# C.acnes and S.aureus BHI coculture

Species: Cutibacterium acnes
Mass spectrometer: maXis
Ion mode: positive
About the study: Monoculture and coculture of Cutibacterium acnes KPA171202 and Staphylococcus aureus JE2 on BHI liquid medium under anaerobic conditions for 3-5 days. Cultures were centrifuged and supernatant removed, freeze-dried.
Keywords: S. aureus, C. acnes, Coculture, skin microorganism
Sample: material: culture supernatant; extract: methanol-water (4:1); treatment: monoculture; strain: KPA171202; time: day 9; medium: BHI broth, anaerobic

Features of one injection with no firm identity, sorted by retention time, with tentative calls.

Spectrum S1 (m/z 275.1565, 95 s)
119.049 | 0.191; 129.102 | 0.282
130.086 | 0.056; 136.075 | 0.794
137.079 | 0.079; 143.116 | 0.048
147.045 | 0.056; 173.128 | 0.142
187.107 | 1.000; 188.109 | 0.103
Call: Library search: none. Formula: undetermined.

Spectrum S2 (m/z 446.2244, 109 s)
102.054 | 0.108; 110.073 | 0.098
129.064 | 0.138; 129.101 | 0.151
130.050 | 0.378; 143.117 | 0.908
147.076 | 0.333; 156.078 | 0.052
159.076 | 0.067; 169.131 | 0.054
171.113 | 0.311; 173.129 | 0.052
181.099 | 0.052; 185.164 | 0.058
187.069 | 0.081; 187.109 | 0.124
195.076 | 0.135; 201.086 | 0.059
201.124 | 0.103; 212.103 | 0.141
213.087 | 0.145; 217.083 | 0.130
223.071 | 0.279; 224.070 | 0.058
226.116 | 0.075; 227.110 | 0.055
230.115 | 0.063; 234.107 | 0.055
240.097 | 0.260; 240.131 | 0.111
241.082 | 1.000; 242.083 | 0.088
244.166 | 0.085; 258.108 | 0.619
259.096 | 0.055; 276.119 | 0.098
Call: C18H32N5O8+; most likely C18H31N5O8 as [M+H]+. No structure assigned.
Annotated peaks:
- 259.096 = C15H15O4+
- 258.108 = C12H18O6+•
- 240.097 = C10H14N3O4+
- 234.107 = C8H16N3O5+
- 226.116 = C10H16N3O3+
- 224.070 = C14H10NO2+
- 223.071 = C10H11N2O4+
- 217.083 = C11H11N3O2+•
- 212.103 = C11H16O4+•
- 201.086 = C8H13N2O4+
- 195.076 = C9H11N2O3+
- 187.109 = C11H13N3+•
- 185.164 = C10H21N2O+
- 171.113 = C8H15N2O2+
- 159.076 = C6H11N2O3+
- 147.076 = C5H11N2O3+
- 143.117 = C7H15N2O+
- 130.050 = C5H8NO3+
- 129.101 = C6H13N2O+
- 102.054 = C4H8NO2+

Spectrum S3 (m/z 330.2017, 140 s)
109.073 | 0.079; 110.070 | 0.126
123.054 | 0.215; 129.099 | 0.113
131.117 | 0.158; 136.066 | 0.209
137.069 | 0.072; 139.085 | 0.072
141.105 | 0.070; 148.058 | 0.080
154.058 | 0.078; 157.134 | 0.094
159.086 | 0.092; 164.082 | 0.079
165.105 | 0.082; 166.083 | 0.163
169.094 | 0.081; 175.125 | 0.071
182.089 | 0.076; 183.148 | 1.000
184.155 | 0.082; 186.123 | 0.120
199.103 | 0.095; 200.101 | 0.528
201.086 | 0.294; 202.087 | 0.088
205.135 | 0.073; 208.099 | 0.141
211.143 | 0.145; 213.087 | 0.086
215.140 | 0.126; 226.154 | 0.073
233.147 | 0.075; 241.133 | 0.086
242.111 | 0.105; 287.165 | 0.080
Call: C15H28N3O5+; most likely C15H27N3O5 as [M+H]+. No structure assigned.
Annotated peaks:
- 242.111 = C10H16N3O4+ loss of C5H12O
- 241.133 = C15H17N2O+ loss of H11NO4
- 233.147 = C10H21N2O4+ loss of C5H7NO
- 226.154 = C11H20N3O2+
- 215.140 = C13H17N3+•
- 211.143 = C11H19N2O2+
- 201.086 = C8H13N2O4+
- 200.101 = C8H14N3O3+
- 186.123 = C8H16N3O2+
- 183.148 = C10H19N2O+
- 131.117 = C6H15N2O+
- 123.054 = C6H7N2O+
- 110.070 = C5H8N3+
Ranked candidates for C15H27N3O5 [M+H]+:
- Pro-Ile-Thr, CCC(C)C(NC(=O)C1CCCN1)C(=O)NC(C(=O)O)C(C)O: 0.14
- Leu-Pro-Thr, CC(C)CC(N)C(=O)N1CCCC1C(=O)NC(C(=O)O)C(C)O: 0.08
- Ile-Pro-Thr, CCC(C)C(N)C(=O)N1CCCC1C(=O)NC(C(=O)O)C(C)O: 0.04
- something else: 0.74

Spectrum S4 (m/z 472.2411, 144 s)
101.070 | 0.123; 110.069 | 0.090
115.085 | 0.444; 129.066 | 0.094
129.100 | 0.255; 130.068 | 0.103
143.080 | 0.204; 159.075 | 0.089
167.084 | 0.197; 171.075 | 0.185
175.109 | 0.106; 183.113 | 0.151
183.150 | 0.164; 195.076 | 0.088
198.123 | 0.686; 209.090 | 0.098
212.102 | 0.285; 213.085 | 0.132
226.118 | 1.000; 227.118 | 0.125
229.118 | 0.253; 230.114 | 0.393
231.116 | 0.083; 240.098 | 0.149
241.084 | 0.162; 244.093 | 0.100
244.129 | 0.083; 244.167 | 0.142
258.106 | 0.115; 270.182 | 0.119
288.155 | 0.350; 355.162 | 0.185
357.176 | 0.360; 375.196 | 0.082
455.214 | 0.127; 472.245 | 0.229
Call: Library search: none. Formula: undetermined. Neutral losses: NH3 to 455.214. Fragments with one fitting formula: 171.075 C7H11N2O3+, 159.075 C6H11N2O3+, 115.085 C5H11N2O+, 101.070 C4H9N2O+.

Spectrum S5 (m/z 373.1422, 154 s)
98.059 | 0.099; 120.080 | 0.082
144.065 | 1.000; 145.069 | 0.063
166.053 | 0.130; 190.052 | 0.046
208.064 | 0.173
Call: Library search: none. Formula: undetermined. Fragments with one fitting formula: 144.065 C6H10NO3+, 120.080 C8H10N+, 98.059 C5H8NO+.

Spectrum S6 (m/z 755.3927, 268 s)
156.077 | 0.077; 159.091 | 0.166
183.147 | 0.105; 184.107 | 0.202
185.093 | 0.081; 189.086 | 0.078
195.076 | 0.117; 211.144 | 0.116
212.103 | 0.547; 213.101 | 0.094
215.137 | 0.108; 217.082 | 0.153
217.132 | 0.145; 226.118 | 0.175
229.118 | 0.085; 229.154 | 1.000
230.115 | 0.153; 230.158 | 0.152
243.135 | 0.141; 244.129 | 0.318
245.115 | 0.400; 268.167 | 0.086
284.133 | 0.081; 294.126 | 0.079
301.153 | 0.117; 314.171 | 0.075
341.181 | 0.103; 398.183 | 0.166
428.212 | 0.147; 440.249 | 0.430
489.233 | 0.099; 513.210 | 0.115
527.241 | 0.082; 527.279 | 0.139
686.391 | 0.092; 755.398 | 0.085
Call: C33H55N8O12+; most likely C33H54N8O12 as [M+H]+. No structure assigned. A better scan would help confirm this.
Annotated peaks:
- 755.398 = C33H55N8O12+ precursor
- 440.249 = C20H34N5O6+
- 301.153 = C17H21N2O3+
- 294.126 = C22H16N+
- 245.115 = C13H15N3O2+•
- 244.129 = C11H14N7+
- 230.115 = C12H14N4O+•
- 229.154 = C11H21N2O3+
- 226.118 = C10H16N3O3+
- 217.132 = C13H17N2O+
- 217.082 = C9H9N6O+
- 215.137 = C10H19N2O3+
- 213.101 = C13H13N2O+
- 212.103 = C11H16O4+•
- 195.076 = C9H11N2O3+
- 184.107 = C8H14N3O2+
- 159.091 = C10H11N2+

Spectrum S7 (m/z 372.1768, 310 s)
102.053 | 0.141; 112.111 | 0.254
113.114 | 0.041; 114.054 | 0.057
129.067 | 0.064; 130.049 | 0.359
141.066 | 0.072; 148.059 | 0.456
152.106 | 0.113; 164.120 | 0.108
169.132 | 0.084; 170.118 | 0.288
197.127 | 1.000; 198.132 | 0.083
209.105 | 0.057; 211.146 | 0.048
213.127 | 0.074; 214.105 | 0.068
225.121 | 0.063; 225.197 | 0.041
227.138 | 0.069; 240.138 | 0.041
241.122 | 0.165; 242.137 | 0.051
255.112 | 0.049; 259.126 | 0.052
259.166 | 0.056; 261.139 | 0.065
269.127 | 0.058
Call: C16H26N3O7+; most likely C16H25N3O7 as [M+H]+. No structure assigned.
Annotated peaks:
- 255.112 = C15H15N2O2+
- 242.137 = C12H20NO4+
- 227.138 = C11H19N2O3+
- 214.105 = C10H16NO4+
- 213.127 = C15H17O+
- 197.127 = C10H17N2O2+
- 169.132 = C9H17N2O+
- 152.106 = C9H14NO+
- 148.059 = C5H10NO4+
- 141.066 = C6H9N2O2+
- 130.049 = C5H8NO3+
- 114.054 = C5H8NO2+
- 112.111 = C7H14N+

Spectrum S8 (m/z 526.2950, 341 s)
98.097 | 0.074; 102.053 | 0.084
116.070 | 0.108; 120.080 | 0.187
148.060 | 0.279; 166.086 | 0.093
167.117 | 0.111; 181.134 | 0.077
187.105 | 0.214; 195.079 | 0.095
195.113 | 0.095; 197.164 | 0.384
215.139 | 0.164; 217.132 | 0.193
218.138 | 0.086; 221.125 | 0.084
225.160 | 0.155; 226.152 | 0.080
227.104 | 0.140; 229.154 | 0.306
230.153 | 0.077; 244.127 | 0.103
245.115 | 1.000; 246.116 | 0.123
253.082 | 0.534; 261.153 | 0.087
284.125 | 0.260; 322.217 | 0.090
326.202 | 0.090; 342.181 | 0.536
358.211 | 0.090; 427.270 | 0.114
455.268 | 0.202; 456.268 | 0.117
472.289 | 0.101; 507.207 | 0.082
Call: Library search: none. Formula: undetermined. Fragments with one fitting formula: 167.117 C9H15N2O+, 120.080 C8H10N+, 116.070 C5H10NO2+, 98.097 C6H12N+.

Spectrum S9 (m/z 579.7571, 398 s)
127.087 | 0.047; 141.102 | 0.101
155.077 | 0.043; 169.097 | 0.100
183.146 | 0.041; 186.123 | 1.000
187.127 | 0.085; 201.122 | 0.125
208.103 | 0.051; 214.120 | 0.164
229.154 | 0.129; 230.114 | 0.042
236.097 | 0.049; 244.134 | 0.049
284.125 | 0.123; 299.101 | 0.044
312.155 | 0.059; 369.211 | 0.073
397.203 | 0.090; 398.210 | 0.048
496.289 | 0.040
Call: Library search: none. Formula: undetermined. Fragments with one fitting formula: 169.097 C8H13N2O2+, 141.102 C7H13N2O+.

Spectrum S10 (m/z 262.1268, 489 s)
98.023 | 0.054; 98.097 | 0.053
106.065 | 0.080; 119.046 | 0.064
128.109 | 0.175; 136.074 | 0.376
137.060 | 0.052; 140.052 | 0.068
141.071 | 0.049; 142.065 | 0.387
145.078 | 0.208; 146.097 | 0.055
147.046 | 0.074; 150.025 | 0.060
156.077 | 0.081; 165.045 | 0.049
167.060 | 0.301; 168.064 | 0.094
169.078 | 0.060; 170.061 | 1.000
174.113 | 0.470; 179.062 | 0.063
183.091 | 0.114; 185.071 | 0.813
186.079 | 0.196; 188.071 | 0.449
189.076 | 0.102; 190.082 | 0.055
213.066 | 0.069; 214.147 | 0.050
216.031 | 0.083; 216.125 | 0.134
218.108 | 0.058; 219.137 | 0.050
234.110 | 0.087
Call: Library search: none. Formula: undetermined. Fragments with one fitting formula: 142.065 C10H8N+, 106.065 C7H8N+, 98.023 C4H4NO2+.

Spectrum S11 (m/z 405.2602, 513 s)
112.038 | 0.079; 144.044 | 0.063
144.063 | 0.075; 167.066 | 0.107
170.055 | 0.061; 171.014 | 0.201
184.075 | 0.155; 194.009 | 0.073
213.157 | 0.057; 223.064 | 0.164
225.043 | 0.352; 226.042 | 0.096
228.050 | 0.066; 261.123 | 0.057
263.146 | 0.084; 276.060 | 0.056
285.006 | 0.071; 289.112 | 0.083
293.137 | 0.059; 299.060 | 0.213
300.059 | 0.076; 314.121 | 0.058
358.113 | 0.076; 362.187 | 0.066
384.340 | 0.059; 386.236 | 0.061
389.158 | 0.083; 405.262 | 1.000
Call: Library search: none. Formula: undetermined. Fragments with one fitting formula: 170.055 C6H8N3O3+, 112.038 C5H6NO2+.

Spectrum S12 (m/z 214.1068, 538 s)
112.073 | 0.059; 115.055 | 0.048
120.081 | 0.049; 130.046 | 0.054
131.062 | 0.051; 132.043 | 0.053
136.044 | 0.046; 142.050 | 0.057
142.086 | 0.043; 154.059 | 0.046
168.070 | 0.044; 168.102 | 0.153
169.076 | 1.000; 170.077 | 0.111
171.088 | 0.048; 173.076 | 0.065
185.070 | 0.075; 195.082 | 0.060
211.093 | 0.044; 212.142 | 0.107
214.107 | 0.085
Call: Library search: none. Formula: undetermined. Neutral losses: CH2O2 to 168.102. Fragments with one fitting formula: 168.102 C9H14NO2+.

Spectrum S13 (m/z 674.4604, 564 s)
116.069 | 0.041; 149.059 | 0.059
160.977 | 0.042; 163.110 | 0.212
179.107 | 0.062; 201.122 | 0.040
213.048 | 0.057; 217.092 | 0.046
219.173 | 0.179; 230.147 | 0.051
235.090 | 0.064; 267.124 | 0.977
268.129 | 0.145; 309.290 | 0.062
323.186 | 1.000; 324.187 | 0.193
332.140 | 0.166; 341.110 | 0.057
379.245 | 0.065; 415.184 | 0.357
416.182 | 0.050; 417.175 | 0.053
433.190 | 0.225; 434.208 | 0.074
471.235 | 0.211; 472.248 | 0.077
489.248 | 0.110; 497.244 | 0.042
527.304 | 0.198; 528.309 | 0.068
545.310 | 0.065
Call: The ion is C39H64NO8+. A better scan would help confirm this.
Annotated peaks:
- 545.310 = C31H45O8+
- 489.248 = C27H37O8+
- 379.245 = C22H35O5+
- 332.140 = C25H18N+
- 323.186 = C21H25NO2+•
- 267.124 = C17H17NO2+•
- 219.173 = C15H23O+
- 163.110 = C11H15O+
- 149.059 = C9H9O2+

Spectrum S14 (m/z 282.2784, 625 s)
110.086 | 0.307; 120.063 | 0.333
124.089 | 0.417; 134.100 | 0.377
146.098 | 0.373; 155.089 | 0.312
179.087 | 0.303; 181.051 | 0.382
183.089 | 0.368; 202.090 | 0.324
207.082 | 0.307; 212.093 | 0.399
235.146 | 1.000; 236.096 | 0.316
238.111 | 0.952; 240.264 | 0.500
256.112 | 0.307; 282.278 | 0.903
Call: Ion formula probably C18H36NO+. Much of the strong signal is not assigned to this ion.

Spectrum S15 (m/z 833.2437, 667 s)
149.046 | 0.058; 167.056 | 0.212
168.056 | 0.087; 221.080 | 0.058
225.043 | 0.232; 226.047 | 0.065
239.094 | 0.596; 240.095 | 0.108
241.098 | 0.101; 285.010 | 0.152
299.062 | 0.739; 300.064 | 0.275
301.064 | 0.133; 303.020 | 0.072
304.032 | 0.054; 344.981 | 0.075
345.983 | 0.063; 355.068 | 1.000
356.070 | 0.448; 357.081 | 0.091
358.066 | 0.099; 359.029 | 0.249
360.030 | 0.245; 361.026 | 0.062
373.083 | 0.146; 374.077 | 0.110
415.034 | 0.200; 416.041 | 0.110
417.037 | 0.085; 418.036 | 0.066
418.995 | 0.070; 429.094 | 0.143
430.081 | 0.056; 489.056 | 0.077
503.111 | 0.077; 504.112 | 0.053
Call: Likely siloxane background ion.
